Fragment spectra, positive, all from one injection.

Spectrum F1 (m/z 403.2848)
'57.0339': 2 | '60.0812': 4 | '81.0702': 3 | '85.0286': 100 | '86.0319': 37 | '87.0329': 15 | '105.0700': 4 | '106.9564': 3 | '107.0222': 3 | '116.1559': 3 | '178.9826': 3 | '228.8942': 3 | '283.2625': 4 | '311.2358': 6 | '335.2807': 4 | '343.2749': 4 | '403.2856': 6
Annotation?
Best ion formula, uncertain: C25H39O4+. A better scan would help confirm this. Confidence 0.74. Elutes at 6.5 min.
Peak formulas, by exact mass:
- m/z 85.0286 C4H5O2+
- m/z 283.2625 C18H35O2+
- m/z 403.2856 C25H39O4+ (precursor)

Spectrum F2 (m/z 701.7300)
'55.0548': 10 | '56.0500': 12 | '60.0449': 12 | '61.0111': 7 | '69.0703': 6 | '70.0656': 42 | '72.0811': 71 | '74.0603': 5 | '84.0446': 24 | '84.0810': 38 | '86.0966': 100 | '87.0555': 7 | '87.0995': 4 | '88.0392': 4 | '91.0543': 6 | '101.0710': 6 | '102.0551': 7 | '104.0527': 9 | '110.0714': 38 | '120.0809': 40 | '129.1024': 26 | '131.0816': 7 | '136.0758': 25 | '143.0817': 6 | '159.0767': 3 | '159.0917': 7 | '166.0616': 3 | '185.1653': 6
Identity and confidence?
Small ions: 159.0917 C10H11N2+, 143.0817 C6H11N2O2+, 136.0758 C8H10NO+, 131.0816 C5H11N2O2+, 129.1024 C6H13N2O+, 120.0809 C8H10N+, 110.0714 C5H8N3+, 102.0551 C4H8NO2+, 101.0710 C4H9N2O+, 91.0543 C7H7+, 87.0555 C3H7N2O+, 86.0966 C5H12N+, 84.0810 C5H10N+, 84.0446 C4H6NO+, 72.0811 C4H10N+, 70.0656 C4H8N+, 69.0703 C5H9+, 60.0449 C2H6NO+, 56.0500 C3H6N+, 55.0548 C4H7+. Often a marker: 136.0758 (tyrosine immonium), 120.0809 (phenylalanine immonium), 110.0714 (histidine immonium); isomers are possible. Formula candidates: C47H93N2O+ (81% of fragment height). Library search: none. Elutes at 4.8 min.

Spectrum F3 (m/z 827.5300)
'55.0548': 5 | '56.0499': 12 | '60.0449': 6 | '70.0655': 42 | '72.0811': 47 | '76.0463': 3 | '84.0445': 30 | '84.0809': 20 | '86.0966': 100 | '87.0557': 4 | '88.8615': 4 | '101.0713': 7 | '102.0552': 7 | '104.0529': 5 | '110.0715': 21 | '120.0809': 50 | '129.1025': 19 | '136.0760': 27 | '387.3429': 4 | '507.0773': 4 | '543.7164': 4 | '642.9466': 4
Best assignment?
Small ions: 136.0760 C8H10NO+, 129.1025 C6H13N2O+, 120.0809 C8H10N+, 110.0715 C5H8N3+, 102.0552 C4H8NO2+, 101.0713 C4H9N2O+, 86.0966 C5H12N+, 84.0809 C5H10N+, 84.0445 C4H6NO+, 72.0811 C4H10N+, 70.0655 C4H8N+, 60.0449 C2H6NO+, 56.0499 C3H6N+, 55.0548 C4H7+. Often a marker: 136.0760 (tyrosine immonium), 120.0809 (phenylalanine immonium), 110.0715 (histidine immonium); isomers are possible. No formula scored well. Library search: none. Elutes at 5.7 min.

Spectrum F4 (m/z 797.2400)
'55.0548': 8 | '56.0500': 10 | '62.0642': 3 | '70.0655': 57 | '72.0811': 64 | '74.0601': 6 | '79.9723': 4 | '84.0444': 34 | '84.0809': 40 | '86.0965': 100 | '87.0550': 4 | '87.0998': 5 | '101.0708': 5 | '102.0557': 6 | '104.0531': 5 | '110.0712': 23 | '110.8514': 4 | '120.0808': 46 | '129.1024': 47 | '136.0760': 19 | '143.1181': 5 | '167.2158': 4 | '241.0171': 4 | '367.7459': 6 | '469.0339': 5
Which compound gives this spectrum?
Small ions: 136.0760 C8H10NO+, 129.1024 C6H13N2O+, 120.0808 C8H10N+, 110.0712 C5H8N3+, 86.0965 C5H12N+, 84.0809 C5H10N+, 84.0444 C4H6NO+, 74.0601 C3H8NO+, 72.0811 C4H10N+, 70.0655 C4H8N+, 56.0500 C3H6N+, 55.0548 C4H7+. Often a marker: 136.0760 (tyrosine immonium), 120.0808 (phenylalanine immonium), 110.0712 (histidine immonium); isomers are possible. No formula scored well. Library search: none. Elutes at 5.3 min.

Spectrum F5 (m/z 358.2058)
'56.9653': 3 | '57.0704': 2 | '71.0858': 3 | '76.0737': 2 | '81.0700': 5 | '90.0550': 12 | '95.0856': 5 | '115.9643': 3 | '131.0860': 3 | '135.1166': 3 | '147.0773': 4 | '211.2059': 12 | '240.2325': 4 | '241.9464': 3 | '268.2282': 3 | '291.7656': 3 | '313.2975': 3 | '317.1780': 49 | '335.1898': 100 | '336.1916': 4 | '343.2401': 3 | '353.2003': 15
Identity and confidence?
Small ions: 90.0550 C3H8NO2+, 81.0700 C6H9+. No formula scored well. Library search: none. Elutes at 6.3 min.

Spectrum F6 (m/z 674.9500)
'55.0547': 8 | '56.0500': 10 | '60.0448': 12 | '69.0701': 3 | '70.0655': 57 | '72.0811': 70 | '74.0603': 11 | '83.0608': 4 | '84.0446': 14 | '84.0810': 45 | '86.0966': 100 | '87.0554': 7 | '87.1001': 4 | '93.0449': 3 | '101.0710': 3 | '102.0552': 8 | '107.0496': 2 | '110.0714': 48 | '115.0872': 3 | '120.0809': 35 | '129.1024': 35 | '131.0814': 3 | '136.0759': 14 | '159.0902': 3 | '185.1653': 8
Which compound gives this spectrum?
Small ions: 136.0759 C8H10NO+, 129.1024 C6H13N2O+, 120.0809 C8H10N+, 110.0714 C5H8N3+, 102.0552 C4H8NO2+, 87.0554 C3H7N2O+, 86.0966 C5H12N+, 84.0810 C5H10N+, 84.0446 C4H6NO+, 74.0603 C3H8NO+, 72.0811 C4H10N+, 70.0655 C4H8N+, 60.0448 C2H6NO+, 56.0500 C3H6N+, 55.0547 C4H7+. Often a marker: 120.0809 (phenylalanine immonium), 110.0714 (histidine immonium), 86.0966 (leucine or isoleucine immonium); isomers are possible. No formula scored well. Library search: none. Elutes at 4.8 min.

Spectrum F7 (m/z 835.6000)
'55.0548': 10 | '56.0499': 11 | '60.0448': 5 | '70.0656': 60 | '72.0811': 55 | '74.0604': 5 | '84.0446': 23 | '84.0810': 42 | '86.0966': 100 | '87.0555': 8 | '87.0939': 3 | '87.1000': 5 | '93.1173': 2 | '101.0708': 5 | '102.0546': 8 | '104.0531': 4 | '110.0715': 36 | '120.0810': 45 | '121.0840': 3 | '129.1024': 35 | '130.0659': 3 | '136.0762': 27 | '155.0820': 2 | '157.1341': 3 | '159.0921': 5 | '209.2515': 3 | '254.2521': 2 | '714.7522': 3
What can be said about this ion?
Small ions: 159.0921 C10H11N2+, 136.0762 C8H10NO+, 129.1024 C6H13N2O+, 120.0810 C8H10N+, 110.0715 C5H8N3+, 102.0546 C4H8NO2+, 87.0555 C3H7N2O+, 86.0966 C5H12N+, 84.0810 C5H10N+, 84.0446 C4H6NO+, 72.0811 C4H10N+, 70.0656 C4H8N+, 56.0499 C3H6N+, 55.0548 C4H7+. Often a marker: 136.0762 (tyrosine immonium), 120.0810 (phenylalanine immonium), 110.0715 (histidine immonium); isomers are possible. No formula scored well. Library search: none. Elutes at 4.8 min.

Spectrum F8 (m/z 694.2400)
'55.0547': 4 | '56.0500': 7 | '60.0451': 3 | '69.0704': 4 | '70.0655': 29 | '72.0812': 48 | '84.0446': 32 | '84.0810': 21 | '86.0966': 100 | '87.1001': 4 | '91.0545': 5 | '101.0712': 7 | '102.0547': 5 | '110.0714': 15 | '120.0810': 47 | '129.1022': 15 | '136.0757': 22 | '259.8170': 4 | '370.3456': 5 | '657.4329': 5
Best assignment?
Small ions: 136.0757 C8H10NO+, 129.1022 C6H13N2O+, 120.0810 C8H10N+, 110.0714 C5H8N3+, 102.0547 C4H8NO2+, 101.0712 C4H9N2O+, 91.0545 C7H7+, 86.0966 C5H12N+, 84.0810 C5H10N+, 84.0446 C4H6NO+, 72.0812 C4H10N+, 70.0655 C4H8N+, 56.0500 C3H6N+. Often a marker: 136.0757 (tyrosine immonium), 120.0810 (phenylalanine immonium), 110.0714 (histidine immonium); isomers are possible. No formula scored well. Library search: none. Elutes at 5.3 min.

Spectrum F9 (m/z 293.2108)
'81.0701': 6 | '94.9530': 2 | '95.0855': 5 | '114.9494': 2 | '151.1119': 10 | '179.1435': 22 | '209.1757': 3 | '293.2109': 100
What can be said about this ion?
Best ion formula, uncertain: C18H29O3+. Confidence 0.79. Elutes at 5.8 min.
Peak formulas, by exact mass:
- m/z 81.0701 C6H9+
- m/z 95.0855 C7H11+
- m/z 151.1119 C10H15O+
- m/z 179.1435 C12H19O+
- m/z 293.2109 C18H29O3+ (precursor)

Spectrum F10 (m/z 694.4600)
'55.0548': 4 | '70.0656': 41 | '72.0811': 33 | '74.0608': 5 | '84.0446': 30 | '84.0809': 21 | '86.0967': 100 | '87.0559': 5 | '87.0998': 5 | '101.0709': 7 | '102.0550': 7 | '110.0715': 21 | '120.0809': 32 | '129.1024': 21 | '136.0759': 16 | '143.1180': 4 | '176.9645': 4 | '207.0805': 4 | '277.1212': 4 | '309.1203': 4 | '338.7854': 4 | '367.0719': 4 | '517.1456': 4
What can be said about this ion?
Small ions: 136.0759 C8H10NO+, 129.1024 C6H13N2O+, 120.0809 C8H10N+, 110.0715 C5H8N3+, 102.0550 C4H8NO2+, 101.0709 C4H9N2O+, 86.0967 C5H12N+, 84.0809 C5H10N+, 84.0446 C4H6NO+, 72.0811 C4H10N+, 70.0656 C4H8N+. Often a marker: 136.0759 (tyrosine immonium), 120.0809 (phenylalanine immonium), 110.0715 (histidine immonium); isomers are possible. No formula scored well. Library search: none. Elutes at 5.3 min.

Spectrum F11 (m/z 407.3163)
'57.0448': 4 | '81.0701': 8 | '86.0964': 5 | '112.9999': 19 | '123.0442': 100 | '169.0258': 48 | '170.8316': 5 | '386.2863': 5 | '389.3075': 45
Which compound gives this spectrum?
Composition C25H43O4+; not identified further. A better scan would help confirm this. Elutes at 6.4 min.

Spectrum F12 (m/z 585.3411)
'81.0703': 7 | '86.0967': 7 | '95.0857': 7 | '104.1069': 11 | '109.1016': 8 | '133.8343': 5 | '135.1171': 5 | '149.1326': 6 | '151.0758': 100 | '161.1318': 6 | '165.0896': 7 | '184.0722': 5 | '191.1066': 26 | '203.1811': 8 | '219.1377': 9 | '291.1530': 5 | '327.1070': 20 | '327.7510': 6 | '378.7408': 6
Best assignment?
Small ions: 151.0758 C9H11O2+, 149.1326 C11H17+, 135.1171 C10H15+, 109.1016 C8H13+, 104.1069 C5H14NO+, 95.0857 C7H11+, 86.0967 C5H12N+, 81.0703 C6H9+. No formula scored well. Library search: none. Elutes at 6.3 min.

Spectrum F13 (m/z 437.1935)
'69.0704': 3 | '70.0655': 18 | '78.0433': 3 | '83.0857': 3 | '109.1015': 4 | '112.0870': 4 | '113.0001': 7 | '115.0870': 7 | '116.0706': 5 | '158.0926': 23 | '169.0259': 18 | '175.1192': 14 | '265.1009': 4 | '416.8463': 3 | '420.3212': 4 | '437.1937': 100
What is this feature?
Small ions: 158.0926 C6H12N3O2+, 116.0706 C5H10NO2+, 115.0870 C5H11N2O+, 112.0870 C5H10N3+, 109.1015 C8H13+, 83.0857 C6H11+, 70.0655 C4H8N+, 69.0704 C5H9+. Often a marker: 70.0655 (proline immonium); isomers are possible. No formula scored well. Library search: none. Elutes at 6.1 min.

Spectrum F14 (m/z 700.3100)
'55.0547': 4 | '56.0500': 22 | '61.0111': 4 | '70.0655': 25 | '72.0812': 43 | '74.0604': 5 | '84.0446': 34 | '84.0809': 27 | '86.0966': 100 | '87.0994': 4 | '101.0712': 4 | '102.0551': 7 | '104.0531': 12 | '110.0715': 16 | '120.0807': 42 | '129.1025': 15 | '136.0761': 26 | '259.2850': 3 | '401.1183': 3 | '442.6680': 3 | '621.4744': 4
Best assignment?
Small ions: 136.0761 C8H10NO+, 129.1025 C6H13N2O+, 120.0807 C8H10N+, 110.0715 C5H8N3+, 102.0551 C4H8NO2+, 86.0966 C5H12N+, 84.0809 C5H10N+, 84.0446 C4H6NO+, 72.0812 C4H10N+, 70.0655 C4H8N+, 56.0500 C3H6N+. Often a marker: 136.0761 (tyrosine immonium), 120.0807 (phenylalanine immonium), 110.0715 (histidine immonium); isomers are possible. No formula scored well. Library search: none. Elutes at 5.7 min.

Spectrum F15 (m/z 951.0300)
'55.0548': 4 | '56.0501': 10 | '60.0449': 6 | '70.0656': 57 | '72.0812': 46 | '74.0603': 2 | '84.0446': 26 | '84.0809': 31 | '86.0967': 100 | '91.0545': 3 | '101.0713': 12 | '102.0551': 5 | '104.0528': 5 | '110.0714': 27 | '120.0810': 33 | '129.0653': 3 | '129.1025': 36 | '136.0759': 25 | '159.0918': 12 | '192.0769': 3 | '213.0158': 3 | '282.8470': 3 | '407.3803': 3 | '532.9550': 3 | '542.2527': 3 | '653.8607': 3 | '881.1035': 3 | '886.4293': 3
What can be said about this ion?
Small ions: 159.0918 C10H11N2+, 136.0759 C8H10NO+, 129.1025 C6H13N2O+, 120.0810 C8H10N+, 110.0714 C5H8N3+, 101.0713 C4H9N2O+, 86.0967 C5H12N+, 84.0809 C5H10N+, 84.0446 C4H6NO+, 72.0812 C4H10N+, 70.0656 C4H8N+, 60.0449 C2H6NO+, 56.0501 C3H6N+. Often a marker: 136.0759 (tyrosine immonium), 120.0810 (phenylalanine immonium), 110.0714 (histidine immonium); isomers are possible. No formula scored well. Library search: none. Elutes at 4.9 min.

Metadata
Organism: Mus musculus
MS platform: Q Exactive
Preparation in this study: Tissue extracted with methanol-water (1:1), sulfadimethoxine internal standard; reverse phase C18 LC-MS/MS on Q Exactive, positive electrospray.
Method: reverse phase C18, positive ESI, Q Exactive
Extract: methanol-water (1:1)
Study: ABX 3D Mouse Plates 1-16
Tags: 3DMouse
